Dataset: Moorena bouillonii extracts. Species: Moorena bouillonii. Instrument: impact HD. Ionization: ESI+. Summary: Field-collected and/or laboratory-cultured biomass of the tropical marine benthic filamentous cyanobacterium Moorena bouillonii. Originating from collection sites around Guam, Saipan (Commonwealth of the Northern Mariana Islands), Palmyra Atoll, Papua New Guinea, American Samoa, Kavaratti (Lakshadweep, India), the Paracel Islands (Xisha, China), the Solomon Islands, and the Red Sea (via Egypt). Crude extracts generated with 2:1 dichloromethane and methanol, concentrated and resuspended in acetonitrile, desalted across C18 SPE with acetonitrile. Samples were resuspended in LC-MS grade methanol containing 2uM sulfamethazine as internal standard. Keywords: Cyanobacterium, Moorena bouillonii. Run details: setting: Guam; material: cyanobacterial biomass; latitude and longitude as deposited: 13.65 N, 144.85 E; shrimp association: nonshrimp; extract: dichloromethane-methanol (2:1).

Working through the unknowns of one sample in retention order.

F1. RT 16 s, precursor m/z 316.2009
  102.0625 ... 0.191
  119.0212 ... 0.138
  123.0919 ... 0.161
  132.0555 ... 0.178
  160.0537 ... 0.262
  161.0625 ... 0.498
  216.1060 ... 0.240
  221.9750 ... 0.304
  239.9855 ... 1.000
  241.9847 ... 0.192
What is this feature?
Low-mass fragments fit 132.0555 C7H6N3+, 123.0919 C7H11N2+. No formula scored well. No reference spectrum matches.

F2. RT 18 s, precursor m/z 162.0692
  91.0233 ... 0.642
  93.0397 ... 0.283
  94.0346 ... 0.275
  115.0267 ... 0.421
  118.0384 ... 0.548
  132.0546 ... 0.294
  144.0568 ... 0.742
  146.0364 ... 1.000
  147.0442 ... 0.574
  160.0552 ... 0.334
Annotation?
No formula scored well. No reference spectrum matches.

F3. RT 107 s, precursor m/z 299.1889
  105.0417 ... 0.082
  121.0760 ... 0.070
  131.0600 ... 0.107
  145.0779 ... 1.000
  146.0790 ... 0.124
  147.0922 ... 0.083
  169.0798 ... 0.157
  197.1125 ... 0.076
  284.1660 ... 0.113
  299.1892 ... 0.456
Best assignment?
Low-mass fragments fit 147.0922 C9H11N2+, 121.0760 C7H9N2+. No formula scored well. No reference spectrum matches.

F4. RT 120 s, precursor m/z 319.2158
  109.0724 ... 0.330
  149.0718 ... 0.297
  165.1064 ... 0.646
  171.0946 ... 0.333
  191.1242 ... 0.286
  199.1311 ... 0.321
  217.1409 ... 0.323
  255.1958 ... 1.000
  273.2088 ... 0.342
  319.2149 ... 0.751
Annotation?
Precursor loses CH2O2 to 273.2088. No formula scored well. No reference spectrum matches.

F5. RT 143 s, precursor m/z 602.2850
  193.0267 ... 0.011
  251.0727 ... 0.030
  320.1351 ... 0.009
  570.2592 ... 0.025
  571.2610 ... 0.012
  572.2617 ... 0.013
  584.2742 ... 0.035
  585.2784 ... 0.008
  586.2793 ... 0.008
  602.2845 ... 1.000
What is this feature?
Precursor loses H2O to 584.2742, CH4O to 570.2592. No formula scored well. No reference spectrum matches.

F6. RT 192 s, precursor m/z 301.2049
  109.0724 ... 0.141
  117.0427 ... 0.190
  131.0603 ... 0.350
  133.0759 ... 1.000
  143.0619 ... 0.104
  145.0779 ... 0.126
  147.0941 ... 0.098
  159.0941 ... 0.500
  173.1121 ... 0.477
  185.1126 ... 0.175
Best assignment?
No formula scored well. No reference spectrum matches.

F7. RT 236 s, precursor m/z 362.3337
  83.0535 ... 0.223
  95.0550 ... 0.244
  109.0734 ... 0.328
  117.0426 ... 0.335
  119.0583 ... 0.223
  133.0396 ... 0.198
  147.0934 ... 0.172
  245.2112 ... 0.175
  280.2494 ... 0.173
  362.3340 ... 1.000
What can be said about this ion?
No formula scored well. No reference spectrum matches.

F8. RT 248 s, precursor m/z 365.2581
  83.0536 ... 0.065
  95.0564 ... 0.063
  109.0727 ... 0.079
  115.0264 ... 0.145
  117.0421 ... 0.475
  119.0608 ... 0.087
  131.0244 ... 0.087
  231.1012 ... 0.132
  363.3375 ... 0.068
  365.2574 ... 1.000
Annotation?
Low-mass fragments fit 119.0608 C7H7N2+. No formula scored well. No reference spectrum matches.

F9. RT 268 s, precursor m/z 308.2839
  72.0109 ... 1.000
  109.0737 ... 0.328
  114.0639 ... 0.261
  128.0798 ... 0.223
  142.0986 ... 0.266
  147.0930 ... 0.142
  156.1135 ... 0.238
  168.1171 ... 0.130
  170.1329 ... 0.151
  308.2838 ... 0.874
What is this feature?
No formula scored well. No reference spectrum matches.

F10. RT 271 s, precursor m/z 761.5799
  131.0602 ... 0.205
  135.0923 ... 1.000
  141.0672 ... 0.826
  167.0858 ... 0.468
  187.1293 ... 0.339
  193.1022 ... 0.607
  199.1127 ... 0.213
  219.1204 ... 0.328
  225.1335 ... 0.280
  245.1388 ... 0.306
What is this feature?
Low-mass fragments fit 135.0923 C8H11N2+, 131.0602 C8H7N2+. No formula scored well. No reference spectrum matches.

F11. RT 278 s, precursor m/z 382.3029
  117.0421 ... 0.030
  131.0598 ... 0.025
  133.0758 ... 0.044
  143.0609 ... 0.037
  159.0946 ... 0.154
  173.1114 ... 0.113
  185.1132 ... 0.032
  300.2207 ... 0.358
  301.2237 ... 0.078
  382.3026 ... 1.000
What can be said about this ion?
Low-mass fragments fit 143.0609 C9H7N2+, 133.0758 C8H9N2+, 131.0598 C8H7N2+. No formula scored well. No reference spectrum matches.

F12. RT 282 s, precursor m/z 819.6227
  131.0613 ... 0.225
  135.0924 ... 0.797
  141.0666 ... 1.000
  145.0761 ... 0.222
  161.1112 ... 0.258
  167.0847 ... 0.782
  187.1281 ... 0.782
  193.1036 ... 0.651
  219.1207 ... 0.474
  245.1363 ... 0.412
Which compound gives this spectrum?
Low-mass fragments fit 145.0761 C9H9N2+. No formula scored well. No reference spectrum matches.

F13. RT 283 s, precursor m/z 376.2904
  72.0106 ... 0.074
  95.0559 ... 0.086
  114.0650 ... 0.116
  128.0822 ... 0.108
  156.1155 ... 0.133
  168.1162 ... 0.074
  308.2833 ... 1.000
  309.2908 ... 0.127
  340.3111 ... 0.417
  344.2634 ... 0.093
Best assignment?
Low-mass fragments fit 128.0822 C5H10N3O+. No formula scored well. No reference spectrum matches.

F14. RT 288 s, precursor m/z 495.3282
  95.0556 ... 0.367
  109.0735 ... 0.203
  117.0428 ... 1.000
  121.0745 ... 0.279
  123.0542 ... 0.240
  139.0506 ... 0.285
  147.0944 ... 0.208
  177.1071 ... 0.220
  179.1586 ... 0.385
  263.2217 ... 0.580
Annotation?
Low-mass fragments fit 139.0506 C6H7N2O2+. No formula scored well. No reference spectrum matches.

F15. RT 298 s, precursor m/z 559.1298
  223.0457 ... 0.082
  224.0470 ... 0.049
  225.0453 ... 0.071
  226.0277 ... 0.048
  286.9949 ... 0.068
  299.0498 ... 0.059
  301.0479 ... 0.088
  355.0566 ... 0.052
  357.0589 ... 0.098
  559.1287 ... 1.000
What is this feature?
Ion formula probably C26H25ClN6NaO3S+. This scan alone may not settle the call.
Annotated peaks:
  226.0277 C8H8N3O3S+
  357.0589 C22H13O3S+
  559.1287 C26H25ClN6NaO3S+ precursor
Ranked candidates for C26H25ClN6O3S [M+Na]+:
  N#CCCN(C1CCCC1)S(=O)(=O)c1ccc(Nc2ncc3c(n2)-c2ccc(Cl)cc2NC(=O)C3)cc1: 0.08
  [C-]#[N+]CCN(C1CCCC1)S(=O)(=O)c1ccc(Nc2ncc3c(n2)-c2ccc(Cl)cc2NC(=O)C3)cc1: 0.03
  something else: 0.89

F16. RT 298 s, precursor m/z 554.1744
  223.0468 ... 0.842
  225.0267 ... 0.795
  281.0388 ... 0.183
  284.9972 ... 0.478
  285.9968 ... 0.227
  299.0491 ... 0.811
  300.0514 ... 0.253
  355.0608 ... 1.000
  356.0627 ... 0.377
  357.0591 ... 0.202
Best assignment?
Ion formula probably C26H29ClN7O3S+. Another ion of the same compound would help confirm this.
Annotated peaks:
  355.0608 C15H11N6O3S+

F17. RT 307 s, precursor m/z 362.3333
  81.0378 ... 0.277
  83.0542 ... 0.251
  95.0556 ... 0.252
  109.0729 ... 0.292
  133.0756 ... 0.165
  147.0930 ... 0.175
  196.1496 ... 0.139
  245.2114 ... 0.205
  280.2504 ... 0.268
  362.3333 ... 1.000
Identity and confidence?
Low-mass fragments fit 133.0756 C8H9N2+. No formula scored well. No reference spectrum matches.

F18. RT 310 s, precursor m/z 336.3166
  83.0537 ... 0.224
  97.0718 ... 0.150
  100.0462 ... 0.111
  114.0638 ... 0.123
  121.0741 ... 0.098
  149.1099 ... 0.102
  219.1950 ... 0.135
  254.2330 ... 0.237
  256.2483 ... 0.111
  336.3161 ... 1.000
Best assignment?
No formula scored well. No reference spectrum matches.

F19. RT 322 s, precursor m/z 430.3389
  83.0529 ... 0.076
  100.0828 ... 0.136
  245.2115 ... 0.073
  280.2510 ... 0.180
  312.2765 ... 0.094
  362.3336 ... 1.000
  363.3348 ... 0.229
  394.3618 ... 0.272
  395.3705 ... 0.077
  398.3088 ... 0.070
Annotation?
Precursor loses HCl to 394.3618. No formula scored well. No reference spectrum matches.

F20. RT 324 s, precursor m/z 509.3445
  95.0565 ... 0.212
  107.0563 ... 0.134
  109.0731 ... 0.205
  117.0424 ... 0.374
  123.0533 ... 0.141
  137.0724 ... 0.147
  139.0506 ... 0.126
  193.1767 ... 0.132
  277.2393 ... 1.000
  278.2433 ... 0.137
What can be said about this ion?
Low-mass fragments fit 139.0506 C6H7N2O2+. No formula scored well. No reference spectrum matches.

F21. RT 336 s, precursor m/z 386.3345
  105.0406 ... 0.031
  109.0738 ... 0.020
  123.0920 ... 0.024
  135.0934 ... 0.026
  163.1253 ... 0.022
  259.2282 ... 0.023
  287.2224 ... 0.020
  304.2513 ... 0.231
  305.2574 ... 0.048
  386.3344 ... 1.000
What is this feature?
Low-mass fragments fit 123.0920 C7H11N2+. No formula scored well. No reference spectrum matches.

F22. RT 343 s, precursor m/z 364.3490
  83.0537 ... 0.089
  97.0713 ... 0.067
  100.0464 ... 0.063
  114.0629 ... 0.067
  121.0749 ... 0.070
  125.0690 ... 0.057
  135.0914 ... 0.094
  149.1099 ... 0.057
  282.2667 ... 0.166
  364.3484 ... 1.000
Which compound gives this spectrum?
Low-mass fragments fit 135.0914 C8H11N2+. No formula scored well. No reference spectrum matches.

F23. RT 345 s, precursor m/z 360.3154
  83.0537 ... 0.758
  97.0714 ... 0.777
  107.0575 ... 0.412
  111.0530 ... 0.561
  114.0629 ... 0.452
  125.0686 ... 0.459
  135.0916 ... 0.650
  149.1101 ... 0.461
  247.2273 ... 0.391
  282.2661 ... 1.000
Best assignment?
Low-mass fragments fit 135.0916 C8H11N2+. No formula scored well. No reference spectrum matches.

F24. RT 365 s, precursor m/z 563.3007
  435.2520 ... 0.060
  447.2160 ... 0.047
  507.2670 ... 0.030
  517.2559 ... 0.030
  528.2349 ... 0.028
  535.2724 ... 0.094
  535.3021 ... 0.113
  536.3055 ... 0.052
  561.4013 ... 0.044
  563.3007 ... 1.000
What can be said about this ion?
No formula scored well. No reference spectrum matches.

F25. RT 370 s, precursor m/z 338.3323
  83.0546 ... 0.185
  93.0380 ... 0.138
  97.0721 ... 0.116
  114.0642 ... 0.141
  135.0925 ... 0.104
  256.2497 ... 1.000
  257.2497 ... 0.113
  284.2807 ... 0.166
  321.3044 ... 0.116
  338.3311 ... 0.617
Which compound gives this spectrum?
Precursor loses NH3 to 321.3044. No formula scored well. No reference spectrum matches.

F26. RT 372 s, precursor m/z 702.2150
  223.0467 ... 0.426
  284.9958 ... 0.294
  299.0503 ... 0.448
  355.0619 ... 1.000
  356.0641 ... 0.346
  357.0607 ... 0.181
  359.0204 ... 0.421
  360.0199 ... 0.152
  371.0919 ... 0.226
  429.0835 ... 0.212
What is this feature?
Ranked ion formulas (unconfirmed): C30H35F3N3O13+, score 0.82; C32H36N3O15+, score 0.17. The first would be C30H34F3N3O13 as [M+H]+. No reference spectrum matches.

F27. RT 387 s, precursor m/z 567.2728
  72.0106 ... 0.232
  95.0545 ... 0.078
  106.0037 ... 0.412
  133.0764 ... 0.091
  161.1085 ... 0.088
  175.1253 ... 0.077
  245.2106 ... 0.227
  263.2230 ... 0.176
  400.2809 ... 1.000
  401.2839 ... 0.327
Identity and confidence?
Low-mass fragments fit 133.0764 C8H9N2+. No formula scored well. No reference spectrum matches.

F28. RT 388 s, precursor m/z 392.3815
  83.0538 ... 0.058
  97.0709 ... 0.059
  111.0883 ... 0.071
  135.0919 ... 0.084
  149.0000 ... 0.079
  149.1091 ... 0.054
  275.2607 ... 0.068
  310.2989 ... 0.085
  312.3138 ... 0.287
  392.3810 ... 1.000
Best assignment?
Low-mass fragments fit 135.0919 C8H11N2+. No formula scored well. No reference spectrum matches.

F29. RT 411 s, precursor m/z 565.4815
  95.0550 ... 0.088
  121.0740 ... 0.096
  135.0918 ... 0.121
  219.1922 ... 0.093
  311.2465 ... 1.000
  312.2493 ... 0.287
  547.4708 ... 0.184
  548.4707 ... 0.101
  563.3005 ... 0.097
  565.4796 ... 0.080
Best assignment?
Precursor loses H2O to 547.4708. Low-mass fragments fit 135.0918 C8H11N2+. No formula scored well. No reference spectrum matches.

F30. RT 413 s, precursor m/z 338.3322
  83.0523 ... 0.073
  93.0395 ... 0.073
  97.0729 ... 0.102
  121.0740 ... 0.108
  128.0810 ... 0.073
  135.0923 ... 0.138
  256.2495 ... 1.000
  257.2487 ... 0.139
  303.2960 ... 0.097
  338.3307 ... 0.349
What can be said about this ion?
Low-mass fragments fit 135.0923 C8H11N2+. No formula scored well. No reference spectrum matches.

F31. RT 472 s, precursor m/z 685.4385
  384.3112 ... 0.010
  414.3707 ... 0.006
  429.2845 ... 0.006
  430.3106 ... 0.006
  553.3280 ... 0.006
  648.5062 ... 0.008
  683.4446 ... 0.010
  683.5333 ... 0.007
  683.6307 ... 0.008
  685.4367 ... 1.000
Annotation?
Ion formula probably C42H63NaO4P+. Another ion of the same compound would help confirm this.

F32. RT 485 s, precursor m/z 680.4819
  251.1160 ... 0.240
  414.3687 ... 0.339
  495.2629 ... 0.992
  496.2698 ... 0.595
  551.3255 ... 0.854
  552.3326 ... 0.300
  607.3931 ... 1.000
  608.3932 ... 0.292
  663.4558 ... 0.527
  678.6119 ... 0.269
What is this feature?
Likely Tris(2,4-di-tert-butylphenyl)phosphate, CC(C)(C)c1ccc(OP(=O)(Oc2ccc(C(C)(C)C)cc2C(C)(C)C)Oc2ccc(C(C)(C)C)cc2C(C)(C)C)c(C(C)(C)C)c1 (C42H63O4P, [M+NH4]+).

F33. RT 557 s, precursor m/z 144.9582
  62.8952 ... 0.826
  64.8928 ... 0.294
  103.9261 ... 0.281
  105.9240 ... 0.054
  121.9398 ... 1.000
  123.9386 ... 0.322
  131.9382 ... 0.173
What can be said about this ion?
Reads as inorganic or metal-containing ion.

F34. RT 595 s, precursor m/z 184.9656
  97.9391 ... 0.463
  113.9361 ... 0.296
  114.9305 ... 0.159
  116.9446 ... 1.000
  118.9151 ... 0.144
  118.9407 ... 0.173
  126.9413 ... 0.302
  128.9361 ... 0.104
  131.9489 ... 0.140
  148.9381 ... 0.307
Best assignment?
Reads as inorganic or metal-containing ion.
